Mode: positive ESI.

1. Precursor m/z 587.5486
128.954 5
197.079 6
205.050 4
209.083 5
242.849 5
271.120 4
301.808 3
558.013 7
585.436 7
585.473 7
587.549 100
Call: Ion formula C36H72N2NaO2+; adduct and structure open. Another ion of the same compound would help confirm this. Observed at 9.8 min.

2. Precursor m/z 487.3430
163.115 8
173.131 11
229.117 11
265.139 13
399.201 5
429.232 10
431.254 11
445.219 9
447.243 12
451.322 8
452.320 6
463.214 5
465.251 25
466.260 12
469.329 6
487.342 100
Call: Tentative composition C30H47O5+. Observed at 5.5 min.

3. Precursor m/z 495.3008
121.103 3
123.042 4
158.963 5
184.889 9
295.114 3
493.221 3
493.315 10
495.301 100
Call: Tentative composition C33H39N2O2+. This scan alone may not settle the call. Observed at 9.3 min.

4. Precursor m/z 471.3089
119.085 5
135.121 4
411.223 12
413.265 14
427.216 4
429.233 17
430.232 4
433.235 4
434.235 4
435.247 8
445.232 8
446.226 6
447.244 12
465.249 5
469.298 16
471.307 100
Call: Ion formula C27H44NaO5+; adduct and structure open. Another ion of the same compound would help confirm this. Observed at 5.9 min.

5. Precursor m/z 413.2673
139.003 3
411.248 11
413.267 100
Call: Ion formula C24H38NaO4+; adduct and structure open. This scan alone may not settle the call. Observed at 5.6 min.

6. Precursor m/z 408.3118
95.084 7
109.101 7 C8H13+
121.102 8 C9H13+
131.085 8 C10H11+
133.100 10
135.117 15 C10H15+
145.100 8 C11H13+
147.114 11
159.119 12
161.133 17 C12H17+
171.117 7 C13H15+
175.146 16
185.130 8
187.148 8 C14H19+
201.164 7 C15H21+
211.147 10 C16H19+
213.165 8
223.149 8 C17H19+
225.165 7
227.143 10
227.180 16
241.157 9
245.190 6 C17H25O+
247.169 10 C16H23O2+
267.210 9
285.220 16
286.228 7
303.230 9
319.242 20 C24H31+
337.254 81 C24H33O+
338.255 24
355.262 100 C24H35O2+
356.265 24
357.278 27
373.274 30 C24H37O3+
392.251 7
Call: Tentatively 7alpha-hydroxy-3-oxo-5beta-cholan-24-oate, CC(CCC(=O)O)C1CCC2C3C(O)CC4CC(=O)CCC4(C)C3CCC12C or a related isomer (C24H38O4, [M+NH4]+). This scan alone may not settle the call. Confidence 0.64. Observed at 6.1 min.
Structure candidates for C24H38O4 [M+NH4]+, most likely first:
  Apocholic acid, CC(CCC(=O)O)C1CCC2=C3CCC4CC(O)CCC4(C)C3CC(O)C21C: 0.30
  7alpha-hydroxy-3-oxo-5beta-cholan-24-oate, CC(CCC(=O)O)C1CCC2C3C(O)CC4CC(=O)CCC4(C)C3CCC12C: 0.10
  none of these: 0.60

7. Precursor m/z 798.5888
309.258 7 C23H33+
310.260 1
325.257 1
337.254 3
355.262 12 C24H35O2+
356.270 3
371.258 3
373.275 24 C24H37O3+
374.278 8
389.267 3
391.285 26 C24H39O4+
392.247 1
392.287 7
401.253 2
401.755 1
409.242 1
410.253 3
410.758 1
411.251 24
412.256 6
413.267 100 C26H37O4+
414.270 11
431.279 3
605.393 4
605.897 3
Call: Tentative composition C48H80NO8+. Another ion of the same compound would help confirm this. Confidence 0.88. Observed at 5.8 min.

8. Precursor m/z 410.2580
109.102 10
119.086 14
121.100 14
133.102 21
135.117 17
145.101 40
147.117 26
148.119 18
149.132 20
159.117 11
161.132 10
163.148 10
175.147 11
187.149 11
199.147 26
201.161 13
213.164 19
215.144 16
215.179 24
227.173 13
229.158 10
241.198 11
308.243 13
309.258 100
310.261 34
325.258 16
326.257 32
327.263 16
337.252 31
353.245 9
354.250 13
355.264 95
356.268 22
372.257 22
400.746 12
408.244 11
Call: By mass alone: 163.148 C12H19+, 159.117 C12H15+, 149.132 C11H17+, 147.117 C11H15+, 145.101 C11H13+, 135.117 C10H15+, 133.102 C10H13+. Formula: undetermined. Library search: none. Observed at 5.8 min.

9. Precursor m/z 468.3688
105.071 5 C8H9+
135.115 6
145.102 11
147.115 8
159.118 18 C12H15+
175.146 5
185.131 5
213.166 14
223.172 6
241.193 6
255.209 11
297.224 6
379.304 5
380.301 5
395.298 10
397.310 100 C27H41O2+
398.314 33
413.237 8
413.304 16
414.313 7
415.283 13
415.320 21 C27H43O3+
416.327 6
447.233 6
Call: Likely trihydroxycholestanoic acid, CC(CCCC(C)C1CCC2C3C(O)CC4CC(O)CCC4(C)C3CC(O)C12C)C(=O)O or a close isomer (C27H46O5, [M+NH4]+). Confidence 0.85. Observed at 6.2 min.
Structure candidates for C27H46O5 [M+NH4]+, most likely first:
  trihydroxycholestanoic acid, CC(CCCC(C)C1CCC2C3C(O)CC4CC(O)CCC4(C)C3CC(O)C12C)C(=O)O: 0.28
  CCCC1C(O)C2C(CC(O)C3(C)C(C(C)CCC(=O)O)CCC23)C2(C)CCC(O)CC12: 0.11
  1beta,3alpha,7alpha-trihydroxy-5beta-cholestan-26-oic acid, CC(CCCC(C)C1CCC2C3C(O)CC4CC(O)CC(O)C4(C)C3CCC12C)C(=O)O: 0.06
  CC(CCCC(C)C1CC(O)C2C3C(O)CC4CC(O)CCC4(C)C3CCC12C)C(=O)O: 0.05
  3alpha,7alpha,24-trihydroxy-5beta-cholestan-26-oic acid, CC(CCC(O)C(C)C(=O)O)C1CCC2C3C(O)CC4CC(O)CCC4(C)C3CCC12C: 0.05
  none of these: 0.45

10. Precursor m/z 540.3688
120.081 56 C8H10N+ phenylalanine immonium
121.103 7
131.087 4
133.103 9
135.114 6
147.112 5
149.095 4
161.134 5
166.086 100 C9H12NO2+ (*NC(Cc1ccccc1)C(=O)O)
167.091 4
173.133 4 C13H17+
175.148 6 C13H19+
177.128 5 C12H17O+
187.152 5
189.163 6 C14H21+
199.146 5
201.163 7 C15H21+
203.145 7
211.150 10
215.178 8
227.180 10 C17H23+
229.161 13
229.196 9 C17H25+
241.200 4
243.176 4
243.214 4
248.127 15 C14H18NO3+ (*C(C)CCC(=O)NC(Cc1ccccc1)C(=O)O)
257.191 8
295.244 5
321.257 24 C24H33+
322.260 6
339.267 26 C24H35O+
340.275 17 C24H36O+•
483.243 5
504.349 47 C33H46NO3+
505.358 16
Call: Likely Phe-DCA, CC(CCC(=O)NC(Cc1ccccc1)C(=O)O)C1CCC2C3CCC4CC(O)CCC4(C)C3CC(O)C12C (C33H49NO5, [M+H]+). Confidence 0.71. Observed at 6.4 min.
Structure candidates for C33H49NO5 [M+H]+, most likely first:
  Phe-DCA, CC(CCC(=O)NC(Cc1ccccc1)C(=O)O)C1CCC2C3CCC4CC(O)CCC4(C)C3CC(O)C12C: 0.71
  Phenylalanine conjugated chenodeoxycholic acid, CC(CCC(=O)NC(Cc1ccccc1)C(=O)O)C1CCC2C3C(O)CC4CC(O)CCC4(C)C3CCC12C: 0.04
  none of these: 0.25

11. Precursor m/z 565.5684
123.040 4
158.964 7
165.924 4
181.083 4
184.889 6
193.085 5
251.123 5
271.110 4
281.297 20
282.279 93 C18H36NO+
283.284 24
284.286 4
284.809 4
299.303 20
300.309 6
309.328 14
310.311 100 C20H40NO+
311.316 20
312.321 9
323.143 4
327.337 21 C20H43N2O+
328.337 13
562.400 5
563.371 12
565.567 10 precursor
Call: Tentative composition C36H73N2O2+. This spectrum alone may not be enough to confirm it. Confidence 0.75. Observed at 9.8 min.
Structure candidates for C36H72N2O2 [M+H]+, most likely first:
  N-[2-(hexadecanoylamino)ethyl]octadecanamide, CCCCCCCCCCCCCCCCCC(=O)NCCNC(=O)CCCCCCCCCCCCCCC: 0.10
  CCCCCCCCCCCCCCCC(=O)NCCN(CC)C(=O)CCCCCCCCCCCCCCC (in silico): 0.04
  none of these: 0.86

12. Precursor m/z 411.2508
93.070 1 C7H9+
107.085 1 C8H11+
109.104 1
119.087 1
121.102 1 C9H13+
123.118 1 C9H15+
133.102 1 C10H13+
145.101 2 C11H13+
147.117 1 C11H15+
155.087 1
157.099 1
159.115 1
169.101 2 C13H13+
171.118 1
183.117 1 C14H15+
185.135 1
197.133 1 C15H17+
199.146 1
211.147 1 C16H19+
213.168 1
225.166 1
227.179 1 C17H23+
239.179 1 C18H23+
251.180 1 C19H23+
269.190 1 C19H25O+
309.260 1
325.253 1 C23H33O+
353.247 1 C24H33O2+
355.263 1
377.282 1
395.297 4
396.298 1
409.195 1
411.251 100 precursor
Call: C24H36NaO4+; most likely C24H36O4 as [M+Na]+. No structure assigned. This scan alone may not settle the call. Confidence 0.80. Observed at 5.8 min.
Structure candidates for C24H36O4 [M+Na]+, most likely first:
  3,12-Diketocholanic acid, CC(CCC(=O)O)C1CCC2C3CCC4CC(=O)CCC4(C)C3CC(=O)C12C: 0.32
  7alpha-hydroxy-3-oxochol-4-en-24-oate, CC(CCC(=O)O)C1CCC2C3C(O)CC4=CC(=O)CCC4(C)C3CCC12C: 0.13
  3,6-Diketocholanic acid, CC(CCC(=O)O)C1CCC2C3CC(=O)C4CC(=O)CCC4(C)C3CCC12C: 0.07
  CC(CCC(=O)O)C1CC(=O)C2=C3CCC4CC(O)CCC4(C)C3CCC21C: 0.04
  none of these: 0.44

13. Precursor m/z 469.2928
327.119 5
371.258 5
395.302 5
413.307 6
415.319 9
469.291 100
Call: Tentative composition C27H42NaO5+. This scan alone may not settle the call. Observed at 5.6 min.

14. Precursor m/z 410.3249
95.086 8 C7H11+
107.085 6 C8H11+
109.102 5 C8H13+
119.085 8 C9H11+
121.102 9 C9H13+
133.102 11 C10H13+
135.117 11 C10H15+
147.117 13 C11H15+
149.132 15 C11H17+
159.117 7 C12H15+
161.132 17 C12H17+
163.148 13 C12H19+
167.106 5 C10H15O2+
175.149 10 C13H19+
181.122 7 C11H17O2+
195.138 10 C12H19O2+
201.164 8 C15H21+
207.139 5
215.180 14
221.154 12 C14H21O2+
229.156 5
229.195 8
243.209 5
247.168 13
249.183 5
261.186 9
262.190 5
275.201 11
321.258 7 C24H33+
339.271 12
355.266 4
357.279 100 C24H37O2+
358.281 35
359.279 5
395.226 22
396.228 7
Call: Likely Deoxycholic acid, CC(CCC(=O)O)C1CCC2C3CCC4CC(O)CCC4(C)C3CC(O)C12C or a close isomer (C24H40O4, [M+NH4]+). Confidence 0.83. Observed at 6.1 min.
Structure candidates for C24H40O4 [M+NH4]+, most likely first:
  Deoxycholic acid, CC(CCC(=O)O)C1CCC2C3CCC4CC(O)CCC4(C)C3CC(O)C12C: 0.40
  Hyodeoxycholic acid, CC(CCC(=O)O)C1CCC2C3CC(O)C4CC(O)CCC4(C)C3CCC12C: 0.08
  ChenoDeoxyCholic acid, CC(CCC(=O)O)C1CCC2C3C(O)CC4CC(O)CCC4(C)C3CCC12C: 0.08
  CC(CCC(=O)O)C1CCC2C3CCC4CC(O)CCC4(C)C3C(O)CC12C: 0.04
  11beta,12beta-Dihydroxy-5beta-cholan-24-oic Acid, CC(CCC(=O)O)C1CCC2C3CCC4CCCCC4(C)C3C(O)C(O)C12C: 0.04
  none of these: 0.36

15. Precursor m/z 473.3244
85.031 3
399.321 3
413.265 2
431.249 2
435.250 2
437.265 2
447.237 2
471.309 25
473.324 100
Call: C27H46NaO5+; most likely C27H46O5 as [M+Na]+. No structure assigned. Observed at 6.2 min.

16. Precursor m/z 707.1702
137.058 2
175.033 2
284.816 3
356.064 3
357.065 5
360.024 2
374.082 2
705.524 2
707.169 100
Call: Reads as siloxane background ion. This scan alone may not settle the call. Confidence 0.93. Observed at 9.6 min.

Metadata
Species: Acinonyx jubatus
MS platform: maXis
Method: C18 positive ESI maXis
Time: DAY 8
Treatment: diet change to new meat diet
Material: feces
Health: healthy
Dataset: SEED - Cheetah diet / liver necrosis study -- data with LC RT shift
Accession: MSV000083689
